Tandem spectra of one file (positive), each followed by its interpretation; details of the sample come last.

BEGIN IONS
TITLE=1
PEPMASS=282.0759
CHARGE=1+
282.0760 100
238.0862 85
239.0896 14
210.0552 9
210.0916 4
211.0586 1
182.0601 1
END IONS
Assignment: Likely formula C16H11NO4 ([M+H]+, ion C16H12NO4+). (p = 0.82). Elutes at 30 s.
Peaks:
  282.0760: C16H12NO4+ (precursor)
  238.0862: C15H12NO2+
  210.0916: C14H12NO+
  210.0552: C13H8NO2+

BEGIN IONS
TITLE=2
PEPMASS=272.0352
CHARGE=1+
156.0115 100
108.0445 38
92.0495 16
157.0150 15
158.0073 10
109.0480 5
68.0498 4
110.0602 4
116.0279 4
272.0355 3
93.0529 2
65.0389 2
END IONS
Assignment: [M+H]+ of C9H10N4O2S2, probably sulfamethizole, Cc1nnc(NS(=O)(=O)c2ccc(N)cc2)s1. What was isolated is the M+1 isotope of that ion. (p = 0.84). Elutes at 150 s.

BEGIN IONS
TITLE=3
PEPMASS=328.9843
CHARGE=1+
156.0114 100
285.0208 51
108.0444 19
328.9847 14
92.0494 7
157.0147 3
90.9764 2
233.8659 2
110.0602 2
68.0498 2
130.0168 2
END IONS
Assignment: Small ions: 108.0444 C6H6NO+, 92.0494 C6H6N+. Elutes at 167 s.

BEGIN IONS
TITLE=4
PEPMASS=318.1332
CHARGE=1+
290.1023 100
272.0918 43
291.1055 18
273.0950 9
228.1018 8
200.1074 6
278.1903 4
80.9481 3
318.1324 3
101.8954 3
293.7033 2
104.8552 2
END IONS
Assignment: Likely formula C17H19NO5 ([M+H]+, ion C17H20NO5+). (p = 0.87). Elutes at 224 s.
Peaks:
  318.1324: C17H20NO5+ (precursor)
  290.1023: C15H16NO5+
  272.0918: C15H14NO4+
  228.1018: C14H14NO2+
  200.1074: C13H14NO+

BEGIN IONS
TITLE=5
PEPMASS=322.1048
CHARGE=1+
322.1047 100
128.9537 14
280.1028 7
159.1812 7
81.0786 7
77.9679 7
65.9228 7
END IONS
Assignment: The ion is C17H17NNaO4+. Another ion of the same compound would help confirm this. Elutes at 259 s.

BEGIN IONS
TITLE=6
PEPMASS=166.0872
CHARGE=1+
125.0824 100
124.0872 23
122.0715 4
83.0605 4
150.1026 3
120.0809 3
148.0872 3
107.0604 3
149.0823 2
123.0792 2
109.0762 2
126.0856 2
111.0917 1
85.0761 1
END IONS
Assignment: Unassigned. Elutes at 451 s.

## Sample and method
Mass spectrometer: Q Exactive
Preparation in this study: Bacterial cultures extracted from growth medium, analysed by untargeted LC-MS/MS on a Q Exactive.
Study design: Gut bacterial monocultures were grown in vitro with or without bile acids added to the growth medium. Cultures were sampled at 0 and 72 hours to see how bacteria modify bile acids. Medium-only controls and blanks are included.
Run type: pooled QC
Title: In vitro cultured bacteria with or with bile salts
Keywords: Bile acids, Mono-culture
